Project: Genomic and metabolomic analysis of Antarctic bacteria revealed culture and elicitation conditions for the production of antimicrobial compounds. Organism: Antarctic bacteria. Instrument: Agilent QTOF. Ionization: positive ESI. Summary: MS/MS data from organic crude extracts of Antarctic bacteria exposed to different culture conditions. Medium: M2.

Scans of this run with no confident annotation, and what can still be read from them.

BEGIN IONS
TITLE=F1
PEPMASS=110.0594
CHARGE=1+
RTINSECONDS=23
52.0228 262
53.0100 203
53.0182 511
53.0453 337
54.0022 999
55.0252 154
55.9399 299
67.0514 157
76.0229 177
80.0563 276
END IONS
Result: Ion formula C6H8NO+; adduct and structure open. A better scan would help confirm this. Much of the strong signal is not assigned to this ion.

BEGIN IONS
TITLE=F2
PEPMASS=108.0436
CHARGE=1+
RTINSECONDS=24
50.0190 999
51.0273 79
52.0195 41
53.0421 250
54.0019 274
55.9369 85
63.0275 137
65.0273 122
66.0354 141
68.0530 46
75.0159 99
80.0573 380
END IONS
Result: Ion formula C6H6NO+; adduct and structure open. A better scan would help confirm this. Much of the strong signal is not assigned to this ion.

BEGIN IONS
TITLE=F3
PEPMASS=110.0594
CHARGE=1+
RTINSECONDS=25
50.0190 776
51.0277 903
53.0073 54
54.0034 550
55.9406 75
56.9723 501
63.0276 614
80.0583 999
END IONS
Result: Ion formula C6H8NO+; adduct and structure open. Much of the strong signal is not assigned to this ion.

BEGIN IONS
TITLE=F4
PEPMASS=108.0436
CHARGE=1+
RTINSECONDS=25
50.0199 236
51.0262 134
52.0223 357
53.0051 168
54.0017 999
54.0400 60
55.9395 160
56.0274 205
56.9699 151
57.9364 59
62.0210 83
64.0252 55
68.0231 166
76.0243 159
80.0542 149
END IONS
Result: Ion formula C6H6NO+; adduct and structure open. A better scan would help confirm this. Much of the strong signal is not assigned to this ion.

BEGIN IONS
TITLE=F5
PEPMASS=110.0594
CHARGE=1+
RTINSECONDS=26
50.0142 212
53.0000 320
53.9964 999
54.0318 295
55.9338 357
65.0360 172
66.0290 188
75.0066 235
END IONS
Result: Best ion formula, uncertain: C6H8NO+. Much of the strong signal is not assigned to this ion.

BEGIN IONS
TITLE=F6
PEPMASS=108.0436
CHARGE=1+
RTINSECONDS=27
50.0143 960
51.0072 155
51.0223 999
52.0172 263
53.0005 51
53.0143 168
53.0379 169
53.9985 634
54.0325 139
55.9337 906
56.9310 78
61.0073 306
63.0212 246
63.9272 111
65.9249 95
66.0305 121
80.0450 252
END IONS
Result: Ion C6H6NO+, likely [M+H]+ of C6H5NO; structure open.
Peak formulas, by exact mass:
  51.0223 C4H3+ (loss of C2H3NO)
  53.0005 C3HO+ (loss of C3H5N)
  53.0379 C4H5+ (loss of C2HNO)
  53.9985 C2NO+ (loss of C4H6)
  54.0325 C3H4N+ (loss of C3H2O)
  63.0212 C5H3+ (loss of CH3NO)

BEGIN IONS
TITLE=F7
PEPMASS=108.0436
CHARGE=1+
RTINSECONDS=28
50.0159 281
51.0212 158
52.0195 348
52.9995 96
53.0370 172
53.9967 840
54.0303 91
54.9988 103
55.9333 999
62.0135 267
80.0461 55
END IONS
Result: Ion C6H6NO+, likely [M+H]+ of C6H5NO; structure open.
Peak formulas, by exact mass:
  51.0212 C4H3+ (loss of C2H3NO)
  52.0195 C3H2N+ (loss of C3H4O)
  53.0370 C4H5+ (loss of C2HNO)
  53.9967 C2NO+ (loss of C4H6)
Structure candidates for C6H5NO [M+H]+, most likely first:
  Pyridine-3-carbaldehyde, O=Cc1cccnc1 0.18
  something else 0.82

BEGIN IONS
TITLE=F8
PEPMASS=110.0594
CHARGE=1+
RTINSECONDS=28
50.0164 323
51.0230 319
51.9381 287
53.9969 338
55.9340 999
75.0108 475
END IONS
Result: Ion C6H8NO+, likely [M+H]+ of C6H7NO; structure open.
